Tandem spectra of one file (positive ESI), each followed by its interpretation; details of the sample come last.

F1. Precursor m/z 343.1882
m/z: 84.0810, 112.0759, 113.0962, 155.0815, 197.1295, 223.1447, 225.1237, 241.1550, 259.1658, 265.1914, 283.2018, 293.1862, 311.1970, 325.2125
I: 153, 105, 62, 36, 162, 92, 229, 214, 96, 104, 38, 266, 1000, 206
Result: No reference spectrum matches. Formula: undetermined. Losses from the precursor: C6H10O4 to 197.1295. Small ions: 113.0962 C7H13O+, 112.0759 C6H10NO+, 84.0810 C5H10N+. Commonly read as 84.0810 (lysine or pipecolate immonium), though other structures fit. RT 501 s.

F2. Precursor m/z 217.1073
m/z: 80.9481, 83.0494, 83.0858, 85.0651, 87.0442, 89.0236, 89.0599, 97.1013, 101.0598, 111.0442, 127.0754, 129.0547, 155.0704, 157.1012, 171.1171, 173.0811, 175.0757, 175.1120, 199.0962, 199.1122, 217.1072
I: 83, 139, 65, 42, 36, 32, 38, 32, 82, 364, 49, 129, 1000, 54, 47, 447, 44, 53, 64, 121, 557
annotation: -, C5H7O+, C6H11+, C5H9O+, -, -, -, -, C5H9O2+, C6H7O2+, C7H11O2+ (C3H6O3 lost), C6H9O3+ (C4H8O2 lost), C8H11O3+ (C2H6O2 lost), -, -, C8H13O4+ (C2H4O lost), -, -, C10H15O4+ (H2O lost), -, precursor
Result: [M+H]+ of C10H16O5; a weak lead is Lactone G (AA-DEG), O=C1CCCCC(=O)OCCOCCO1 or something close to it. RT 502 s.
Ranked candidates for C10H16O5 [M+H]+: Lactone G (AA-DEG), O=C1CCCCC(=O)OCCOCCO1: 42%; something else: 58%

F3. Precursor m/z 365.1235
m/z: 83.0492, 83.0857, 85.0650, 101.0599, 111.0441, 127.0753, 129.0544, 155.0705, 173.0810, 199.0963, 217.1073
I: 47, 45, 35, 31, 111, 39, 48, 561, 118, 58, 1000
annotation: C5H7O+, C6H11+, -, -, C6H7O2+, -, C6H9O3+, C8H11O3+, C8H13O4+, C10H15O4+, C10H17O5+
Result: Ion C18H21O8+, likely [M+H]+ of C18H20O8; structure open. RT 504 s.
Ranked candidates for C18H20O8 [M+H]+: O=C1CCCCC(=O)OCCOC(=O)c2cccc(c2)C(=O)OCCO1: 18%; O=C1CCCCC(=O)OCCOC(=O)c2ccccc2C(=O)OCCO1 (in silico): 7%; something else: 75%

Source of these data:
Source given for the study: environmental samples
Mass spectrometer: Q Exactive
Setting: coral reef
Material: reef water dissolved organic matter
Study: Moorea2021 Diel PearlJam Recharge
